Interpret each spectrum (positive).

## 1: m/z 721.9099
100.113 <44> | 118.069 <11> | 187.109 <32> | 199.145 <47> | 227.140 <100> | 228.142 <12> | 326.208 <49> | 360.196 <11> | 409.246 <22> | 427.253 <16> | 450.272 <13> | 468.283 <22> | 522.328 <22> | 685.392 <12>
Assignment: Fragments with one fitting formula: 100.113 C6H14N+. Retention time: 5.5 min.

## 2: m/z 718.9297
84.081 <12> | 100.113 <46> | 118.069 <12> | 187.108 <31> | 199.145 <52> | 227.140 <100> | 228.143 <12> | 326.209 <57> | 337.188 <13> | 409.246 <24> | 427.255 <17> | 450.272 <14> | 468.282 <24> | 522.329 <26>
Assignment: Fragments with one fitting formula: 100.113 C6H14N+, 84.081 C5H10N+. Retention time: 5.5 min.

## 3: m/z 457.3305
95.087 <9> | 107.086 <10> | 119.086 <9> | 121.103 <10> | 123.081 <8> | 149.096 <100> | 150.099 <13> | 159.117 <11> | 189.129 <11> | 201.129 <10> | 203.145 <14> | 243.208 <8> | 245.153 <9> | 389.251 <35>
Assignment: Ion formula probably C29H45O4+. This scan alone may not settle the call. Retention time: 4.9 min.

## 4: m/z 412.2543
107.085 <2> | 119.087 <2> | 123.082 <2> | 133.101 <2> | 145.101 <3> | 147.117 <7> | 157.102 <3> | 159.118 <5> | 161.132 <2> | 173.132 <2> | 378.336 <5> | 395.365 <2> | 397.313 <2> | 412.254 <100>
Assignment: Ion formula probably C24H36NaO4+. What was isolated is the M+1 isotope of that ion. Retention time: 5.8 min.

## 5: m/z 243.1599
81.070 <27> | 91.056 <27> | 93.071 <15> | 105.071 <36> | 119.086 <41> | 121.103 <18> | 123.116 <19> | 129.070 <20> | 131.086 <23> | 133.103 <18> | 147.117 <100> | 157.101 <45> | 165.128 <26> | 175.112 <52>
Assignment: Tentatively the lipid FA 12:2;O2 methyl ester (C13H22O4, [M+H]+). Retention time: 5.4 min.

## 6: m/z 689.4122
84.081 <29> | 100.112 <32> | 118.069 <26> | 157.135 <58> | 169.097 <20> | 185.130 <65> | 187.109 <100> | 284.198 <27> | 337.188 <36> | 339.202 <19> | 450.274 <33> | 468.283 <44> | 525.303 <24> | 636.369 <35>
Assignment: Fragments with one fitting formula: 157.135 C8H17N2O+, 100.112 C6H14N+, 84.081 C5H10N+. Commonly read as 84.081 (lysine or pipecolate immonium), though other structures fit. Retention time: 5.1 min.

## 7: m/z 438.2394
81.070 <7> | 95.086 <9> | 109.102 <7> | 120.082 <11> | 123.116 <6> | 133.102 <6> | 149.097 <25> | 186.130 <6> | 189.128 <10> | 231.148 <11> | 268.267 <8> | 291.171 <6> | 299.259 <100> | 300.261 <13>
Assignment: Fragments with one fitting formula: 133.102 C10H13+, 109.102 C8H13+, 95.086 C7H11+, 81.070 C6H9+. Retention time: 6.1 min.

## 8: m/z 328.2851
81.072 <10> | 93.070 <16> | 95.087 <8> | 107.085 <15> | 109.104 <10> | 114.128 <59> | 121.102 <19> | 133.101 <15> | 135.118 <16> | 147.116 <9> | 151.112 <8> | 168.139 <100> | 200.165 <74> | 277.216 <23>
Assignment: Ion formula probably C19H38NO3+. Retention time: 5.4 min.

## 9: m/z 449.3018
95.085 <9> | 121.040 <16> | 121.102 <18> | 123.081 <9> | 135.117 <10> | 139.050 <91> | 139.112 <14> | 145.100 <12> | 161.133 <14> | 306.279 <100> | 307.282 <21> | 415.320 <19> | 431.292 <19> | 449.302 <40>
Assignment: Neutral losses: H2O to 431.292. Ion formula probably C25H41N2O5+. Retention time: 6.0 min.

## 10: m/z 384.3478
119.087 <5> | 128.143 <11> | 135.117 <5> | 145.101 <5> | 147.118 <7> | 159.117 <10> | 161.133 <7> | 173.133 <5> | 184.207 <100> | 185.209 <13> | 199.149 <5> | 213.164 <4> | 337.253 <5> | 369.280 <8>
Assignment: Ion formula probably C23H46NO3+. Retention time: 5.6 min.

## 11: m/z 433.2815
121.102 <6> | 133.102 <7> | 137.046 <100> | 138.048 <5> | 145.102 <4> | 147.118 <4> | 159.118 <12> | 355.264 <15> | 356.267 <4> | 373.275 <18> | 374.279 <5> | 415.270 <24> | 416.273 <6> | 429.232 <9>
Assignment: Neutral losses: H2O to 415.270. C23H37N4O4+; most likely C23H36N4O4 as [M+H]+. No structure assigned. Retention time: 5.6 min.

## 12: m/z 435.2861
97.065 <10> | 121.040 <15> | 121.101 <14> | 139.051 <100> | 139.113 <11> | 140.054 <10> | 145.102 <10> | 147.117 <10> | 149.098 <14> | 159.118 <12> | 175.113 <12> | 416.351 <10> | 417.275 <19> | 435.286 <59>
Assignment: Neutral losses: H2O to 417.275. Ion formula probably C24H39N2O5+. Retention time: 5.4 min.

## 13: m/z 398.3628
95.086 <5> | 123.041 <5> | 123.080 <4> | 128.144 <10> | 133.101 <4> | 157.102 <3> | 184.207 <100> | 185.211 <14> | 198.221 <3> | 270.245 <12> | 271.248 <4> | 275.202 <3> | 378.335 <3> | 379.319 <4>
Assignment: Peaks explained: 270.245 C16H32NO2+, 184.207 C12H26N+, 128.144 C8H18N+. Ion formula probably C24H48NO3+. Retention time: 6.3 min.

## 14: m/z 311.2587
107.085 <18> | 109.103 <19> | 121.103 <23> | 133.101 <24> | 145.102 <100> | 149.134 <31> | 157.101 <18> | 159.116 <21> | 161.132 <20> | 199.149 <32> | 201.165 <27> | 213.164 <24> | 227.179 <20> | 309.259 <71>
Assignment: Ion formula probably C19H35O3+. Retention time: 5.8 min.
Ranked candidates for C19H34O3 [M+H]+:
S-Methoprene, COC(C)(C)CCCC(C)CC=CC(C)=CC(=O)OC(C)C, p=0.18
CCOC(C)(C)CCCC(C)CCC=CC(C)=CC(=O)OC, p=0.06
CCCOC(=O)C=C(C)C=CCC(C)CCCC(C)(C)OC, p=0.03
other, p=0.73

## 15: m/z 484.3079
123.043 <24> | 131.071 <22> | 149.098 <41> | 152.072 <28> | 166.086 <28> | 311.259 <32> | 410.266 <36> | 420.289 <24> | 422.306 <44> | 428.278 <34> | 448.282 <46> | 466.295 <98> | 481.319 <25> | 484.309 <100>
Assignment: Fragments with one fitting formula: 152.072 C8H10NO2+, 149.098 C10H13O+, 131.071 C6H11O3+. Retention time: 6.3 min.

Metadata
Organism: Mus musculus
Acquired on: maXis
Preparation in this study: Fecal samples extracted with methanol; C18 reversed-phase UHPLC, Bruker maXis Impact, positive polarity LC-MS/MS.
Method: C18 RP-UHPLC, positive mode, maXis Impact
Extract: methanol
Material: feces
Project: SEED Mouse Fecal
Accession: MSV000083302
